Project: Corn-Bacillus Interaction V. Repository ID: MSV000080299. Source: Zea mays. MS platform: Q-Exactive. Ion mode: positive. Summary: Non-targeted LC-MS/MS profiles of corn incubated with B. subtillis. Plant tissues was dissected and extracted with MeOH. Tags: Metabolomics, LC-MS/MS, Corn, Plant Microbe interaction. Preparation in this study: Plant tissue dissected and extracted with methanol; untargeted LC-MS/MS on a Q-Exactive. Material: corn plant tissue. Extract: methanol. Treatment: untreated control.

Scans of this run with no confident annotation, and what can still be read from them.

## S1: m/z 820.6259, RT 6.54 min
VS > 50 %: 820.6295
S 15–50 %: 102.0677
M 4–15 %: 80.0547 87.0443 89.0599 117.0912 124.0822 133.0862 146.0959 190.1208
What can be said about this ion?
Probably HexCer 40:2;O3, C46H87NO9, as [M+Na]+. This ion alone may not settle the call.
Peak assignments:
- 87.0443 = C4H7O2+
- 117.0912 = C6H13O2+
- 146.0959 = C10H12N+
- 190.1208 = C10H17NNaO+
- 820.6295 = C46H87NNaO9+ precursor

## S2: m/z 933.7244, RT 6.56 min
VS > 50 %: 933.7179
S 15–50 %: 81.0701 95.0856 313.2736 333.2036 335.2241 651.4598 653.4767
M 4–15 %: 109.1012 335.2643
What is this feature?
Small ions: 109.1012 C8H13+, 95.0856 C7H11+, 81.0701 C6H9+.

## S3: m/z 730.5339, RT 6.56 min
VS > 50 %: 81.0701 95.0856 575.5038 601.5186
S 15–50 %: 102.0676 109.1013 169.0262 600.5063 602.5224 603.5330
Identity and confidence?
Small ions: 109.1013 C8H13+, 95.0856 C7H11+, 81.0701 C6H9+.

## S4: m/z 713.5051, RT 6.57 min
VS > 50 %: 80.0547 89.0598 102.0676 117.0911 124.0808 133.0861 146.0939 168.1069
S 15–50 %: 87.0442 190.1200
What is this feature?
Small ions: 133.0861 C6H13O3+, 117.0911 C6H13O2+, 89.0598 C4H9O2+, 87.0442 C4H7O2+.

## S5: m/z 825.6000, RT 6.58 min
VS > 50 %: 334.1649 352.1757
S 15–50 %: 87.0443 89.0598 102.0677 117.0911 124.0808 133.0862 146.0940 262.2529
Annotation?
Small ions: 133.0862 C6H13O3+, 117.0911 C6H13O2+, 89.0598 C4H9O2+, 87.0443 C4H7O2+.

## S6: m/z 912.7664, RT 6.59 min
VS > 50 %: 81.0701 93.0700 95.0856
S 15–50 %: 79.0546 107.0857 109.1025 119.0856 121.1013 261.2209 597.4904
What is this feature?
Composition C57H102NO7+; not identified further. A better scan would help confirm this.
Peak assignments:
- 79.0546 = C6H7+
- 81.0701 = C6H9+
- 93.0700 = C7H9+
- 95.0856 = C7H11+
- 107.0857 = C8H11+
- 119.0856 = C9H11+
- 121.1013 = C9H13+
- 261.2209 = C18H29O+

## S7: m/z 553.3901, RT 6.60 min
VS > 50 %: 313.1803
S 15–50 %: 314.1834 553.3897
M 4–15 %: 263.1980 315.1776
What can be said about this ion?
Likely formula C30H58O5S ([M+Na]+, ion C30H58NaO5S+).
Peak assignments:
- 263.1980 = C15H28NaO2+
- 313.1803 = C15H30NaO3S+
- 553.3897 = C30H58NaO5S+ precursor
Ranked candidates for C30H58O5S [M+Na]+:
- Didodecyl 3,3'-sulphinylbispropionate, CCCCCCCCCCCCOC(=O)CC[S+]([O-])CCC(=O)OCCCCCCCCCCCC (0.37)
- not listed (0.63)

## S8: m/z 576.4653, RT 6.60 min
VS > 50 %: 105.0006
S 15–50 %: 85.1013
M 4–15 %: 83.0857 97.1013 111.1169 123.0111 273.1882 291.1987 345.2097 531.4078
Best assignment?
Likely formula C32H62O5S ([M+NH4]+, ion C32H66NO5S+). Class: Carboxylic acids and derivatives.
Peak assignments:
- 83.0857 = C6H11+
- 85.1013 = C6H13+
- 97.1013 = C7H13+
- 105.0006 = C3H5O2S+
- 111.1169 = C8H15+
- 123.0111 = C3H7O3S+
- 273.1882 = C15H29O2S+
- 291.1987 = C15H31O3S+
- 531.4078 = C30H59O5S+ (loss of C2H7N)
Ranked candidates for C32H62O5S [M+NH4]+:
- CCCCCCCCCCCCCCOC(=O)CCS(=O)CCC(=O)OCCCCCCCCCCCC (in silico) (0.19)
- not listed (0.81)

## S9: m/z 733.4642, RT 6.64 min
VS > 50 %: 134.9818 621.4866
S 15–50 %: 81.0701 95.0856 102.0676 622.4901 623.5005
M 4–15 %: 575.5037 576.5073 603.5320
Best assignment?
Small ions: 95.0856 C7H11+, 81.0701 C6H9+.

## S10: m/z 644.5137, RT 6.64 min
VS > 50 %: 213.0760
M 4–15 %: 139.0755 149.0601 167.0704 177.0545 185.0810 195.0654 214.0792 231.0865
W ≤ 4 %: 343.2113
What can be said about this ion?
Small ions: 167.0704 C9H11O3+, 139.0755 C8H11O2+.

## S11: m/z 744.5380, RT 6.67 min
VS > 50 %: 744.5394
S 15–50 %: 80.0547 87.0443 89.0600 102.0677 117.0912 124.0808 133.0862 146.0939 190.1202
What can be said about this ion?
Small ions: 133.0862 C6H13O3+, 117.0912 C6H13O2+, 89.0600 C4H9O2+, 87.0443 C4H7O2+.

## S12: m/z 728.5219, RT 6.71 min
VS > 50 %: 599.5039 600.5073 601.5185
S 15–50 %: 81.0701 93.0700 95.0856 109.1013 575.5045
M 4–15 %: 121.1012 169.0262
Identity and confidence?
Ion formula probably C40H75NO8P+.
Peak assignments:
- 81.0701 = C6H9+
- 93.0700 = C7H9+
- 95.0856 = C7H11+
- 109.1013 = C8H13+
- 121.1012 = C9H13+
- 169.0262 = C4H10O5P+
- 575.5045 = C37H67O4+
- 599.5039 = C39H67O4+
- 601.5185 = C39H69O4+

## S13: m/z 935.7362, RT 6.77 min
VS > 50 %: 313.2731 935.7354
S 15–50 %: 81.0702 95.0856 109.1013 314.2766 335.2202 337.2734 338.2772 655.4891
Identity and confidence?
Small ions: 109.1013 C8H13+, 95.0856 C7H11+, 81.0702 C6H9+.

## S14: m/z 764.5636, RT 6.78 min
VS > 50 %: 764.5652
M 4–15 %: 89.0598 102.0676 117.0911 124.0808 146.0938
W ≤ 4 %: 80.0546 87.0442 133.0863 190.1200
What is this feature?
Probably HexCer 36:2;O3, C42H79NO9, as [M+Na]+. A better scan would help confirm this.
Peak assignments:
- 87.0442 = C4H7O2+
- 117.0911 = C6H13O2+
- 146.0938 = C8H13NNa+
- 190.1200 = C10H17NNaO+
- 764.5652 = C42H79NNaO9+ precursor

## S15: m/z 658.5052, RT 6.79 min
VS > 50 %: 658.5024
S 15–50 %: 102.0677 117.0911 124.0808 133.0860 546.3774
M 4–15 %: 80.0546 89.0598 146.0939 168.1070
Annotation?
Small ions: 133.0860 C6H13O3+, 117.0911 C6H13O2+, 89.0598 C4H9O2+.

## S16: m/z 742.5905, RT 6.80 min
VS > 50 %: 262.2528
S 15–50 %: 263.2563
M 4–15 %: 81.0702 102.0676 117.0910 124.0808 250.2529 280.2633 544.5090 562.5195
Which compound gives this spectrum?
Small ions: 117.0910 C6H13O2+, 81.0702 C6H9+.

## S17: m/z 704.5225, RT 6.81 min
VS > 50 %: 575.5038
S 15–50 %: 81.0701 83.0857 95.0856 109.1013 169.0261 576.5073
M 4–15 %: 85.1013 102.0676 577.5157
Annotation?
Likely formula C38H71O8P ([M+NH4]+, ion C38H75NO8P+).
Peak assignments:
- 81.0701 = C6H9+
- 83.0857 = C6H11+
- 85.1013 = C6H13+
- 95.0856 = C7H11+
- 109.1013 = C8H13+
- 169.0261 = C4H10O5P+
- 575.5038 = C37H67O4+
Ranked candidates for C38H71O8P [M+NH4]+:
- CCCCCC=CCC=CCCCCCCCC(=O)OC(COC(=O)CCCCCCCCCCCCCCC)COP(=O)(O)OC (0.30)
- CCCCCC=CCC=CCCCCCCCC(=O)OCC(COP(=O)(O)OC)OC(=O)CCCCCCCCCCCCCCC (in silico) (0.04)
- not listed (0.66)

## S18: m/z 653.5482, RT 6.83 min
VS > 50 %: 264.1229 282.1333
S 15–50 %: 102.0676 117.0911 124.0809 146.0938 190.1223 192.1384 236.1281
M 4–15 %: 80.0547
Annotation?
Small ions: 117.0911 C6H13O2+.

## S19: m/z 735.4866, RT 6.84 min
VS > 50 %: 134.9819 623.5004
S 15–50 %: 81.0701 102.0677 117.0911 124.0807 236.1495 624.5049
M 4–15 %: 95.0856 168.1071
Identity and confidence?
Small ions: 117.0911 C6H13O2+, 95.0856 C7H11+, 81.0701 C6H9+.

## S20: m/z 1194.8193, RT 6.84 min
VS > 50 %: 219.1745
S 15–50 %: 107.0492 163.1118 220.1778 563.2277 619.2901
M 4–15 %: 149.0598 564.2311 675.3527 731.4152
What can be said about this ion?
[M+NH4]+ of C73H108O12, probably Antioxidant 1010, CC(C)(C)c1cc(CCC(=O)OCC(COC(=O)CCc2cc(C(C)(C)C)c(O)c(C(C)(C)C)c2)(COC(=O)CCc2cc(C(C)(C)C)c(O)c(C(C)(C)C)c2)COC(=O)CCc2cc(C(C)(C)C)c(O)c(C(C)(C)C)c2)cc(C(C)(C)C)c1O.
Peak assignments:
- 107.0492 = C7H7O+ hydroxybenzyl
- 149.0598 = C9H9O2+
- 163.1118 = C11H15O+
- 219.1745 = C15H23O+ from *Cc1cc(C(C)(C)C)c(O)c(C(C)(C)C)c1
- 675.3527 = C40H51O9+
- 731.4152 = C44H59O9+
Ranked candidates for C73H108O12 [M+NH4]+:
- Antioxidant 1010, CC(C)(C)c1cc(CCC(=O)OCC(COC(=O)CCc2cc(C(C)(C)C)c(O)c(C(C)(C)C)c2)(COC(=O)CCc2cc(C(C)(C)C)c(O)c(C(C)(C)C)c2)COC(=O)CCc2cc(C(C)(C)C)c(O)c(C(C)(C)C)c2)cc(C(C)(C)C)c1O (0.84)
- not listed (0.16)

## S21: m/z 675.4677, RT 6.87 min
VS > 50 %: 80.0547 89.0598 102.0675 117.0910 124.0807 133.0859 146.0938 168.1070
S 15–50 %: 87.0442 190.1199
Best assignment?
Small ions: 133.0859 C6H13O3+, 117.0910 C6H13O2+, 89.0598 C4H9O2+, 87.0442 C4H7O2+.

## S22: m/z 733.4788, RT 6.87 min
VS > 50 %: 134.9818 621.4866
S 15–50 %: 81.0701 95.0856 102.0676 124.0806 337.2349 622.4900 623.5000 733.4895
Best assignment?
Tentatively CCCCCC=CCC=CCCCCCCCC(=O)OCC(COP(=O)(O)OC)OC(=O)CCCCCCCC=CCC=CCCCCC or a related isomer (C40H71O8P, [M+Na]+). A better scan would help confirm this.
Peak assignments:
- 81.0701 = C6H9+
- 95.0856 = C7H11+
- 134.9818 = CH5NaO4P+
- 337.2349 = C18H34NaO4+
- 623.5000 = C39H68NaO4+
Ranked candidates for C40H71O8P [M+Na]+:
- CCCCCC=CCC=CCCCCCCCC(=O)OCC(COP(=O)(O)OC)OC(=O)CCCCCCCC=CCC=CCCCCC (0.58)
- CCC=CCC=CCC=CCCCCCCCCCC(=O)OC(COC(=O)CCCCCCCC=CCCCCCC)COP(=O)(O)OC (0.03)
- not listed (0.39)

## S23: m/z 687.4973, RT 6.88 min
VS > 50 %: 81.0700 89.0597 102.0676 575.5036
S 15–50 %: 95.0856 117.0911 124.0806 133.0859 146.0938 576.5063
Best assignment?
Likely formula C38H71O8P ([M+H]+, ion C38H72O8P+). A better scan would help confirm this.
Peak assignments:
- 81.0700 = C6H9+
- 95.0856 = C7H11+
- 117.0911 = C6H13O2+
- 575.5036 = C37H67O4+
Ranked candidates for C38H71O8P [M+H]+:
- CCCCCC=CCC=CCCCCCCCC(=O)OC(COC(=O)CCCCCCCCCCCCCCC)COP(=O)(O)OC (0.15)
- CCCCCCCC=CCCCCCCCC(=O)OCC(COP(=O)(O)OC)OC(=O)CCCCCCCC=CCCCCCCC (0.03)
- not listed (0.82)

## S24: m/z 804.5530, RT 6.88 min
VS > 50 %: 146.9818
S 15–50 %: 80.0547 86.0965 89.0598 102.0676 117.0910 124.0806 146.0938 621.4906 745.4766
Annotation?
Tentatively the lipid PC 36:4 (C44H80NO8P, [M+Na]+). A better scan would help confirm this.
Peak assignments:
- 86.0965 = C5H12N+
- 117.0910 = C6H13O2+
- 146.0938 = C8H13NNa+
- 146.9818 = C2H5NaO4P+
- 745.4766 = C41H71NaO8P+ (loss of C3H9N)

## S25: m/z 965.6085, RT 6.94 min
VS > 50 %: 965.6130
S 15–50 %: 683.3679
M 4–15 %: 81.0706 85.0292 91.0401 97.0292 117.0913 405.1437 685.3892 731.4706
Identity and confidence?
Ion formula probably C51H91NaO13P+. A better scan would help confirm this.
Peak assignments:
- 81.0706 = C6H9+
- 85.0292 = C4H5O2+
- 97.0292 = C5H5O2+
- 117.0913 = C6H13O2+
- 405.1437 = C19H27NaO6P+
- 685.3892 = C30H63NaO13P+
- 965.6130 = C51H91NaO13P+ precursor

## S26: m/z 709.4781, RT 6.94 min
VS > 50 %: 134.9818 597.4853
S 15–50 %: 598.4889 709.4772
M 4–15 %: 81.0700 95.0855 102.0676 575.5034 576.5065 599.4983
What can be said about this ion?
Tentatively CCCCCC=CCC=CCCCCCCCCCC(=O)OC(COC(=O)CCCCCCCCCCCCC)COP(=O)(O)OC or a related isomer (C38H71O8P, [M+Na]+).
Peak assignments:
- 81.0700 = C6H9+
- 95.0855 = C7H11+
- 134.9818 = CH5NaO4P+
- 575.5034 = C37H67O4+
- 709.4772 = C38H71NaO8P+ precursor
Ranked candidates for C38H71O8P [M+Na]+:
- CCCCCC=CCC=CCCCCCCCC(=O)OC(COC(=O)CCCCCCCCCCCCCCC)COP(=O)(O)OC (0.21)
- CCCC=CCC=CCCCCCCCC(=O)OC(COC(=O)CCCCCCCCCCCCCCCCC)COP(=O)(O)OC (0.04)
- CCCCCC=CCC=CCCCCCCCCCC(=O)OC(COC(=O)CCCCCCCCCCCCC)COP(=O)(O)OC (0.03)
- CCCCCCC=CCC=CCCCCCCCC(=O)OC(COC(=O)CCCCCCCCCCCCCC)COP(=O)(O)OC (0.03)
- not listed (0.69)

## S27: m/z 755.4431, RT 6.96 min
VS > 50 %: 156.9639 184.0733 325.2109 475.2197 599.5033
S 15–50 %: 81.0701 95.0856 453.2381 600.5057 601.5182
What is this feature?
Small ions: 95.0856 C7H11+, 81.0701 C6H9+.

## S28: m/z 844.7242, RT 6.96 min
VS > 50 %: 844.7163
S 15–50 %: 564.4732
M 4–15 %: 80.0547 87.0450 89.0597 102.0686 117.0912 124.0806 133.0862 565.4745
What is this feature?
Small ions: 133.0862 C6H13O3+, 117.0912 C6H13O2+, 89.0597 C4H9O2+.

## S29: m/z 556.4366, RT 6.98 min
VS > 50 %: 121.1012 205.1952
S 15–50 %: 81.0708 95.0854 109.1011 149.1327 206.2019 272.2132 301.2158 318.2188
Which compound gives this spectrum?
Ion formula probably C35H58NO4+.
Peak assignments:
- 81.0708 = C6H9+
- 95.0854 = C7H11+
- 109.1011 = C8H13+
- 121.1012 = C9H13+
- 149.1327 = C11H17+
- 205.1952 = C15H25+
- 272.2132 = C19H28O+•
- 301.2158 = C20H29O2+
- 318.2188 = C20H30O3+•

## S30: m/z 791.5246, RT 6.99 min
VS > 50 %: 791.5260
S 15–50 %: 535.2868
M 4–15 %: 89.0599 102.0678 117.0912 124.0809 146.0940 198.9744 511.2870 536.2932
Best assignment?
Small ions: 117.0912 C6H13O2+, 89.0599 C4H9O2+.
